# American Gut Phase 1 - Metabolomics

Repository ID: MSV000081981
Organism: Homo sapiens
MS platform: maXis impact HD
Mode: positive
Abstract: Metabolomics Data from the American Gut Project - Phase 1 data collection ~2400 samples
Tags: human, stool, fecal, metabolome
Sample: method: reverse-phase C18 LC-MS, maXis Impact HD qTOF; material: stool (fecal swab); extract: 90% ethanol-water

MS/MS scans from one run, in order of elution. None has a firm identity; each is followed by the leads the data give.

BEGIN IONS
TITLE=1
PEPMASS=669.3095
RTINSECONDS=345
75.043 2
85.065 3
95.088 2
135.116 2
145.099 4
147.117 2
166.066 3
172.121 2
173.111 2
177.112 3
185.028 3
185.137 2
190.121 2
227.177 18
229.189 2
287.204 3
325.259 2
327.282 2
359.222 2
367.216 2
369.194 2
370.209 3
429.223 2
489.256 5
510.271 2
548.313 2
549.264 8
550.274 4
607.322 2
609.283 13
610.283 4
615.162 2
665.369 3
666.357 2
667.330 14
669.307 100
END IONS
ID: Ion formula probably C31H50NaO14+. This scan alone may not settle the call.

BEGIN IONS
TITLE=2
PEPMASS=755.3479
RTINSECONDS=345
115.055 9 C9H7+
117.069 10 C9H9+
131.072 12
133.102 10 C10H13+
134.093 12
144.064 8
171.118 10
173.132 8 C13H17+
199.148 8 C15H19+
215.175 8
223.132 11 C13H19O3+
229.098 8
253.198 7
269.183 8
283.113 10 C12H20NaO6+
312.246 8
318.218 10 C20H30O3+•
335.224 7
389.272 8
453.270 23 C21H41O10+
456.247 11 C25H37NaO6+•
513.256 13 C22H41O13+
565.336 8
571.292 8
573.704 10
576.329 8
633.327 17 C34H49O11+
635.298 25
693.346 25 C34H54NaO13+ (loss of CH2O3)
694.361 9
695.323 65 C33H52NaO14+ (loss of C2H4O2)
696.318 11
750.047 9
753.339 30
753.379 67
755.347 100 C35H56NaO16+ (precursor)
END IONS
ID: Ion formula probably C35H56NaO16+. Another ion of the same compound would help confirm this. (p = 0.67)

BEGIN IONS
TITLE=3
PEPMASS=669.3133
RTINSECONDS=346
89.059 2 C4H9O2+
99.076 2
133.102 2 C10H13+
143.084 2
145.090 3
150.113 2
152.154 2
155.008 2
155.087 2
161.135 3
185.026 3
185.136 3
227.178 12 C17H23+
227.908 2
228.186 3 C17H24+•
232.127 2
329.194 2
345.205 4
347.225 2
359.234 2
428.252 2
431.237 2 C23H36NaO6+
496.158 2
521.078 2
547.292 4
549.268 6
550.274 5
584.362 2
607.317 2
609.284 21 C29H46NaO12+ (loss of C2H4O2)
610.300 3 C31H46O12+•
653.069 2
666.442 2
667.258 2
667.332 23
669.309 100 C31H50NaO14+ (precursor)
END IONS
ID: Ion formula probably C31H50NaO14+. This scan alone may not settle the call. (p = 0.85)

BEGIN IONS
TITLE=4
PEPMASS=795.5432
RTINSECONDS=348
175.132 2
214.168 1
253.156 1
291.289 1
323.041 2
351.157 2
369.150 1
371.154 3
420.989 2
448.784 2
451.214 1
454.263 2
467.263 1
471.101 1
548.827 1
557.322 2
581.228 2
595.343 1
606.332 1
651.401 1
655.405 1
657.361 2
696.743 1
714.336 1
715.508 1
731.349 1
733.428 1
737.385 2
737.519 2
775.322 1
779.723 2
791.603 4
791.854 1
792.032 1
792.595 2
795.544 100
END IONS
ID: Ion formula probably C39H80NaO14+. Another ion of the same compound would help confirm this.

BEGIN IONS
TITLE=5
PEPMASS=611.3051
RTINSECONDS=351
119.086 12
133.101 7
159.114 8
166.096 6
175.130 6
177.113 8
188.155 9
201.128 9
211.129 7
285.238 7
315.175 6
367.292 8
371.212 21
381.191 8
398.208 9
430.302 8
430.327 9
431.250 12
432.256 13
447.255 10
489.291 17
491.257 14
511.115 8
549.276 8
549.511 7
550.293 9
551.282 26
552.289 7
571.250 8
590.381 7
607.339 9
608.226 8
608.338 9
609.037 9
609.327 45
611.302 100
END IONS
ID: Ion formula probably C29H48NaO12+. This scan alone may not settle the call.

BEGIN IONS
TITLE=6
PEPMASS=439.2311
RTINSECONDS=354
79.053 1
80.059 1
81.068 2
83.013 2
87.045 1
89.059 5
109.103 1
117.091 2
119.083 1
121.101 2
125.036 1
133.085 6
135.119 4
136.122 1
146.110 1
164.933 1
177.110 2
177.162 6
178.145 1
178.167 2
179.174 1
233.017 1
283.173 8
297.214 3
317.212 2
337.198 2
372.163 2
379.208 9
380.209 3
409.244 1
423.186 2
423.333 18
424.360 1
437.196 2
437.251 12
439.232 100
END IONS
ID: Ion C21H36NaO8+, likely [M+Na]+ of C21H36O8; structure open.

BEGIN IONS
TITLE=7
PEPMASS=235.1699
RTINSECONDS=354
79.055 11 C6H7+
179.107 65 C11H15O2+ (loss of C4H8)
192.083 5
200.915 7
219.132 6
235.169 100 C15H23O2+ (precursor)
END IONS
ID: Ion C15H23O2+, likely [M+H]+ of C15H22O2; structure open. (p = 0.88).
Candidates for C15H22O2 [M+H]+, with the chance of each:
- butan-2-yl 4-tert-butylbenzoate, CCC(C)OC(=O)c1ccc(C(C)(C)C)cc1, p=0.14
- butan-2-yl 4-butylbenzoate, CCCCc1ccc(C(=O)OC(C)CC)cc1, p=0.06
- butyl 4-(2-methylpropyl)benzoate, CCCCOC(=O)c1ccc(CC(C)C)cc1, p=0.03
- something else, p=0.77

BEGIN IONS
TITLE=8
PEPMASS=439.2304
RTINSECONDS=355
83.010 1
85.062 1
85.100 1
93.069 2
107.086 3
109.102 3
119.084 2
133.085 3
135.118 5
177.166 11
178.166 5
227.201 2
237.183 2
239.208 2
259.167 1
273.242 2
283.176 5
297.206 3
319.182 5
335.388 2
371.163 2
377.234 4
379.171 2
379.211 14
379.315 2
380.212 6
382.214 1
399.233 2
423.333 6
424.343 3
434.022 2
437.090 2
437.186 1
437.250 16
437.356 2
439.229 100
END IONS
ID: Ion formula probably C21H36NaO8+.

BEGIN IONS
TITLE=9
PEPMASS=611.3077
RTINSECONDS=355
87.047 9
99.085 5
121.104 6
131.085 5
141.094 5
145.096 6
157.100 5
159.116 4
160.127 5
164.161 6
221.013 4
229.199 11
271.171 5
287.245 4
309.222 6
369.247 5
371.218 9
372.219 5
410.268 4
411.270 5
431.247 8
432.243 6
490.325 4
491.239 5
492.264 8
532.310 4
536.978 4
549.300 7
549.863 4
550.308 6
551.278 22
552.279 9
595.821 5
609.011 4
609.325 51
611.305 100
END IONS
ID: Ion formula probably C29H48NaO12+. This scan alone may not settle the call.

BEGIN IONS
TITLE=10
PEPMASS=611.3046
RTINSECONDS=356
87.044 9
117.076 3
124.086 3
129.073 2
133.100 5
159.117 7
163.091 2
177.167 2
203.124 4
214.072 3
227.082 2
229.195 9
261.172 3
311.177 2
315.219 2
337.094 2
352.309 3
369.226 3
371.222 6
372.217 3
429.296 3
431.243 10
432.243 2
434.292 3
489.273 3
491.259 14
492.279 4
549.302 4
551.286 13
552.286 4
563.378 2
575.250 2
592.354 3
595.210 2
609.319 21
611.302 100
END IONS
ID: Ion formula probably C29H48NaO12+. This scan alone may not settle the call.

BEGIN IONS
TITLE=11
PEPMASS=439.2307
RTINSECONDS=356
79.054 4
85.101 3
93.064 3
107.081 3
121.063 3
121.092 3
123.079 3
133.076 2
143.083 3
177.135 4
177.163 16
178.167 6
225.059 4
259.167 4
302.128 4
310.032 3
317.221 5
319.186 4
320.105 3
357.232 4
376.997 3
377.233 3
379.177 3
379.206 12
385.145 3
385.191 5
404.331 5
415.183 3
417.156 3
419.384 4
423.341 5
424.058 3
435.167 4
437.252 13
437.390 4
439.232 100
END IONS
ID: Ion formula probably C21H36NaO8+.

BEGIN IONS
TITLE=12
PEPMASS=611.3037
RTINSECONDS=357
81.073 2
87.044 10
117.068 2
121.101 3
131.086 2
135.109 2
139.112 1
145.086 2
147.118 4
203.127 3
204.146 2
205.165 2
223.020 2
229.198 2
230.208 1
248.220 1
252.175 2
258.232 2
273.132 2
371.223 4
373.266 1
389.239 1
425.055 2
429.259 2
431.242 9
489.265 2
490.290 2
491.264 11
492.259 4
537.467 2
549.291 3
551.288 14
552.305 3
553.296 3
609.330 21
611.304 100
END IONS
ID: Ion formula probably C29H48NaO12+. This scan alone may not settle the call.

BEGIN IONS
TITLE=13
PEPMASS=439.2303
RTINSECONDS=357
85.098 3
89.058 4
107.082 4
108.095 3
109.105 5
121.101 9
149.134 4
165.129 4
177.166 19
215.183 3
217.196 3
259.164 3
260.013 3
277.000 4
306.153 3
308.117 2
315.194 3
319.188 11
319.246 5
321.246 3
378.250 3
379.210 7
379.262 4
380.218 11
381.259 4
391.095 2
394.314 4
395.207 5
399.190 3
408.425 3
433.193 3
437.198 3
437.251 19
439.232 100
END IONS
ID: Ion formula probably C21H36NaO8+. This scan alone may not settle the call.

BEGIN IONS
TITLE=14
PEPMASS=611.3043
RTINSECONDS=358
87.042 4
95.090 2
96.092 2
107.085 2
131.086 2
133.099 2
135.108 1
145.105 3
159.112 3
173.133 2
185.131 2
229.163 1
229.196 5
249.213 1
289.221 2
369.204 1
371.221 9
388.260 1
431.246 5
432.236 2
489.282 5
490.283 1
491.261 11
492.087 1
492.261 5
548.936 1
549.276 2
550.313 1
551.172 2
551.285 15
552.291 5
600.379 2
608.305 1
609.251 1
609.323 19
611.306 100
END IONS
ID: Ion formula probably C29H48NaO12+. This scan alone may not settle the call.

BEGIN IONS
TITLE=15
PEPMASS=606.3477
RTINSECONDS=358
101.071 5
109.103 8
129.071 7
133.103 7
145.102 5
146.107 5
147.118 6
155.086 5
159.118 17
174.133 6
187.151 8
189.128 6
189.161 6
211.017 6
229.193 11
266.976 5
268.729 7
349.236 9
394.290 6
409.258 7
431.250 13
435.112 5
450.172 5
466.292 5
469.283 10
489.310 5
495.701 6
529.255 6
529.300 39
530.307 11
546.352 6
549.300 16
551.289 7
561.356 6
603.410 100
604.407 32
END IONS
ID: Ion formula probably C29H52NO12+. This scan alone may not settle the call. Much of the strong signal is not assigned to this ion.
